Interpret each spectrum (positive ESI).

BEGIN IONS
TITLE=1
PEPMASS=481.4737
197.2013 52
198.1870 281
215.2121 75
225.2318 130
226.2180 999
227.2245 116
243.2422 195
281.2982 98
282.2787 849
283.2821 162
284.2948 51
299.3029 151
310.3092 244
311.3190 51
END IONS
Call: Ion C30H61N2O2+, likely [M+H]+ of C30H60N2O2; structure open. RT = 10.1 min

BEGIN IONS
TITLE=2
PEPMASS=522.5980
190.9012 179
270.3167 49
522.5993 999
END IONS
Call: Best ion formula, uncertain: C36H76N+. A better scan would help confirm this. RT = 10.3 min

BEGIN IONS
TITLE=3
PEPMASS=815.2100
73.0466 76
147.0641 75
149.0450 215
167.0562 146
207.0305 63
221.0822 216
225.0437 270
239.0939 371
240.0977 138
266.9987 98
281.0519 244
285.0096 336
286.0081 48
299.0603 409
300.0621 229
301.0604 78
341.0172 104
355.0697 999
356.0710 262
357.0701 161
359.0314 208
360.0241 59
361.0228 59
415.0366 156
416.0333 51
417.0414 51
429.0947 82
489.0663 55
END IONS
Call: Small ions: 167.0562 C6H7N4O2+, 149.0450 C5H9O5+. RT = 10.5 min

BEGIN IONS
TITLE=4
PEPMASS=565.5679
117.9614 33
281.2953 196 C18H37N2+
282.2805 804
283.2823 213
299.3061 294 C18H39N2O+
300.3083 57
309.3260 150 C20H41N2+
310.3107 999 C20H40NO+
311.3124 239
327.3383 187 C20H43N2O+
328.3417 34
562.3987 65
563.3329 29
563.3781 60
565.5634 78 precursor
END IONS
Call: [M+H]+ of C36H72N2O2; probably N-[2-(hexadecanoylamino)ethyl]octadecanamide, CCCCCCCCCCCCCCCCCC(=O)NCCNC(=O)CCCCCCCCCCCCCCC or a near isomer. Likely class: Fatty Acyls. Confidence 0.73. RT = 10.6 min.
Ranked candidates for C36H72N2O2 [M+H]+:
- N-[2-(hexadecanoylamino)ethyl]octadecanamide, CCCCCCCCCCCCCCCCCC(=O)NCCNC(=O)CCCCCCCCCCCCCCC: 0.73
- other: 0.27

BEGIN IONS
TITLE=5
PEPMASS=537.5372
117.9608 38
224.0600 29
253.0419 37
254.2508 28
281.2957 260 C18H37N2+
282.2788 999 C18H36NO+
283.2810 228
299.3052 199 C18H39N2O+
300.3134 46
308.8022 28
309.1003 30
318.7919 131
325.8133 28
326.8128 40
336.8008 99
337.8040 31
363.7877 98
371.1635 29
379.7940 36
381.7985 130
408.7908 98
415.8083 42
426.7957 86
453.7817 102
471.7982 46
489.8066 39
537.5345 28 precursor
END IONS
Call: Tentatively N-[2-(hexadecanoylamino)ethyl]hexadecanamide, CCCCCCCCCCCCCCCC(=O)NCCNC(=O)CCCCCCCCCCCCCCC or a related isomer (C34H68N2O2, [M+H]+). Likely class: Fatty Acyls. A better scan would help confirm this. Confidence 0.65. RT = 10.6 min.
Ranked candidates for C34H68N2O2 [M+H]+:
- N-[2-(hexadecanoylamino)ethyl]hexadecanamide, CCCCCCCCCCCCCCCC(=O)NCCNC(=O)CCCCCCCCCCCCCCC: 0.65
- other: 0.35

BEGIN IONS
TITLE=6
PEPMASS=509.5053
225.2296 17
226.2170 216 C14H28NO+
227.2196 33
243.2435 46 C14H31N2O+
244.2434 13
253.2637 121 C16H33N2+
254.2478 978 C16H32NO+
255.2522 152
271.2750 151 C16H35N2O+
272.2759 13
281.2948 123 C18H37N2+
282.2792 999 C18H36NO+
283.2829 203
284.2873 11
299.3031 127
300.3106 50
309.3221 31
310.3105 201 C20H40NO+
311.3158 60
316.7982 11
318.7895 19
327.3362 27
336.8044 19
408.7815 18
507.3253 25
509.5048 20 precursor
END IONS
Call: Tentatively N-[2-(tetradecanoylamino)ethyl]hexadecanamide, CCCCCCCCCCCCCCCC(=O)NCCNC(=O)CCCCCCCCCCCCC or a related isomer (C32H64N2O2, [M+H]+). Likely class: Fatty Acyls. Confidence 0.50. RT = 10.7 min.
Ranked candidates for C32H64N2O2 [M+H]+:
- N-[2-(tetradecanoylamino)ethyl]hexadecanamide, CCCCCCCCCCCCCCCC(=O)NCCNC(=O)CCCCCCCCCCCCC: 0.50
- other: 0.50

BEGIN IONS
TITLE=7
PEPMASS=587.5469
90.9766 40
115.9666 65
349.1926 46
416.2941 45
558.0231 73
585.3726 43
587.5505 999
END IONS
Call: Best ion formula, uncertain: C36H72N2NaO2+. This ion alone may not settle the call. RT = 10.8 min

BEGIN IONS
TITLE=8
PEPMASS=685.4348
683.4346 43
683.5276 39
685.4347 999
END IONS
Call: Ion formula C42H63NaO4P+; adduct and structure open. This ion alone may not settle the call. RT = 11.3 min

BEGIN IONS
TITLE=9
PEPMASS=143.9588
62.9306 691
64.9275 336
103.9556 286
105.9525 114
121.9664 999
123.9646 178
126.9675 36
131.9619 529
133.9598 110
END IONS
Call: Reads as inorganic or metal-containing ion. Confidence 0.80. RT = 11.4 min

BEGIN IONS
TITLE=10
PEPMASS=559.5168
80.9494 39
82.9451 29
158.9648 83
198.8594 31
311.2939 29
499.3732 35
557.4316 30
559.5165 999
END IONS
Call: Reads as inorganic or metal-containing ion. A better scan would help confirm this. Confidence 0.77. RT = 11.5 min

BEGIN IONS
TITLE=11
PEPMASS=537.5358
281.2953 169 C18H37N2+
282.2798 999 C18H36NO+
283.2834 215
284.2852 24
299.3058 227 C18H39N2O+
300.3090 41
310.3101 15
537.5338 30 precursor
END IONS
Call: Tentatively N-[2-(hexadecanoylamino)ethyl]hexadecanamide, CCCCCCCCCCCCCCCC(=O)NCCNC(=O)CCCCCCCCCCCCCCC or a related isomer (C34H68N2O2, [M+H]+). Likely class: Fatty Acyls. Confidence 0.68. RT = 11.6 min.
Ranked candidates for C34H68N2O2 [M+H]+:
- N-[2-(hexadecanoylamino)ethyl]hexadecanamide, CCCCCCCCCCCCCCCC(=O)NCCNC(=O)CCCCCCCCCCCCCCC: 0.68
- other: 0.32

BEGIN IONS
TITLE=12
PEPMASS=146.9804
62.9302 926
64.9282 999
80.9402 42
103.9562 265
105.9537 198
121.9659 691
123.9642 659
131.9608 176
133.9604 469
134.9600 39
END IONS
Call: Reads as inorganic or metal-containing ion. Confidence 0.80. RT = 11.6 min

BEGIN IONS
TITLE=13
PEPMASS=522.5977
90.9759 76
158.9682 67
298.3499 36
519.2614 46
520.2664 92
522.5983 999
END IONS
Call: Best ion formula, uncertain: C36H76N+. A better scan would help confirm this. RT = 11.8 min

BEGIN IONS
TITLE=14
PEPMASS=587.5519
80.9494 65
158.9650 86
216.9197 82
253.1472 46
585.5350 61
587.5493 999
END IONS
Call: Reads as inorganic or metal-containing ion. Confidence 0.65. RT = 11.9 min

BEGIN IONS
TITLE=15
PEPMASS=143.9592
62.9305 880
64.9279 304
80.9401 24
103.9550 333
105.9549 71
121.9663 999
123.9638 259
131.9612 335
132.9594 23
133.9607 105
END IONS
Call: Reads as inorganic or metal-containing ion. Confidence 0.80. RT = 12.0 min

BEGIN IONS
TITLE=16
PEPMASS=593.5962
80.9478 37
158.9660 38
206.8968 22
216.9217 31
309.3273 222 C20H41N2+
310.3109 999 C20H40NO+
311.3149 211
327.3365 240 C20H43N2O+
328.3420 63
371.1657 26
591.3652 23
593.5956 57 precursor
END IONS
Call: [M+H]+ of C38H76N2O2; probably CCCCCCCCCCCCCCCCCC(=O)NCCNC(=O)CCCCCCCCCCCCCCCCC or a near isomer. Likely class: Fatty Acyls. Confidence 0.75. RT = 12.1 min.
Ranked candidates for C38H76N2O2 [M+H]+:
- CCCCCCCCCCCCCCCCCC(=O)NCCNC(=O)CCCCCCCCCCCCCCCCC: 0.75
- other: 0.25

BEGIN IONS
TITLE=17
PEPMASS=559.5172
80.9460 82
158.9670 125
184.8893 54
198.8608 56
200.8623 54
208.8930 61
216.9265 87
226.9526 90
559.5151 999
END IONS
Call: Reads as inorganic or metal-containing ion. Confidence 0.65. RT = 12.1 min

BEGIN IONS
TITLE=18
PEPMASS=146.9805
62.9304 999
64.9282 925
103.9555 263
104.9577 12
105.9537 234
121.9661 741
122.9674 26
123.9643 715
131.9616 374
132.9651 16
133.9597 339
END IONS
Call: Reads as inorganic or metal-containing ion. Confidence 0.80. RT = 12.2 min

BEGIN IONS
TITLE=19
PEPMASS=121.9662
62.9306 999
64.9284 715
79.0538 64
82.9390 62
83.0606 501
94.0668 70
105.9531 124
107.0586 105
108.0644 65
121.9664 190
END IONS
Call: Reads as inorganic or metal-containing ion. Confidence 0.80. RT = 12.2 min

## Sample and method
Source: Acinonyx jubatus
Instrument: maXis
Preparation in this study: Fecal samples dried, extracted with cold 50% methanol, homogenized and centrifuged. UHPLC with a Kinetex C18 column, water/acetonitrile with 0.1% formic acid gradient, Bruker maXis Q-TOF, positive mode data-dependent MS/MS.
Run details: extract: 50% methanol; method: C18 UHPLC, maXis Q-TOF, positive mode; treatment: diet transition phase 2; material: feces
Study: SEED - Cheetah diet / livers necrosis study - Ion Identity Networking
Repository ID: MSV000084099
